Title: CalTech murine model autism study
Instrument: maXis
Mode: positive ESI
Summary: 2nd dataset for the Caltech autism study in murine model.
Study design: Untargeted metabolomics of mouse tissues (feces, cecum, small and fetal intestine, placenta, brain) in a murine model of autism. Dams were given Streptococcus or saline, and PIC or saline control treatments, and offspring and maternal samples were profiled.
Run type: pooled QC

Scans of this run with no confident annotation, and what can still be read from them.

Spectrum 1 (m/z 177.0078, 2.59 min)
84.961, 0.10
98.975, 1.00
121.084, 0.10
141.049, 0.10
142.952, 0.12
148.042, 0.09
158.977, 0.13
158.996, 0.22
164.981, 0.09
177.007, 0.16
Unknown.

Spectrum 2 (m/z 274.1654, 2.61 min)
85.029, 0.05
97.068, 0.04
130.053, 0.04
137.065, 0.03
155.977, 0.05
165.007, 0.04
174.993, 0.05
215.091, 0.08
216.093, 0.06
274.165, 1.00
Neutral losses: C3H9N to 215.091. By mass alone: 85.029 C4H5O2+.

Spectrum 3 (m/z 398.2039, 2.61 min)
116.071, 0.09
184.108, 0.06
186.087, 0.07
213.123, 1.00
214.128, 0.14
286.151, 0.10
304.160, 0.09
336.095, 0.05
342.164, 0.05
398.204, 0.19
Ion formula probably C17H28N5O6+. Estimated probability 0.60.
Possible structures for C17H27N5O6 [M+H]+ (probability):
- CC(NC(=O)C(N)CC(N)=O)C(=O)N1CCCC1C(=O)N1CCCC1C(=O)O (in silico): 5%
- NCC(=O)NC(CCC(N)=O)C(=O)N1CCCC1C(=O)N1CCCC1C(=O)O (in silico): 4%
- NC(=O)CCC(N)C(=O)NCC(=O)N1CCCC1C(=O)N1CCCC1C(=O)O (in silico): 3%
- none of these: 88%
Peaks:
- 116.071 C5H10NO2+
- 184.108 C8H14N3O2+
- 186.087 C7H12N3O3+
- 213.123 C10H17N2O3+
- 286.151 C11H20N5O4+
- 398.204 precursor
